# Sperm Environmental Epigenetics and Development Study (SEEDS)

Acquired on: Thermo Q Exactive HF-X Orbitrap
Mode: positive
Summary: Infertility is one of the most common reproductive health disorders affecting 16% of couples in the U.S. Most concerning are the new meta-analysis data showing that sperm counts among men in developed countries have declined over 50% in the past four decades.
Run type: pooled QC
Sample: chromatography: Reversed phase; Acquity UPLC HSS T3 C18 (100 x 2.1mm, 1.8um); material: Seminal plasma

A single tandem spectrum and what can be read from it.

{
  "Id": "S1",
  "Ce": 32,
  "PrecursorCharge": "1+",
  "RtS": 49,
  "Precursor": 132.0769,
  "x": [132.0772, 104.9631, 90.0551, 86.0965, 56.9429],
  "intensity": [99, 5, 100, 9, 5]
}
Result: Tentatively Creatine, CN(CC(=O)O)C(=N)N (C4H9N3O2, [M+H]+). Estimated probability 0.69.
Candidates for C4H9N3O2 [M+H]+, with the chance of each: Creatine, CN(CC(=O)O)C(=N)N 0.69; something else 0.31
Peaks: 90.0551 C3H8NO2+; 132.0772 C4H10N3O2+ precursor
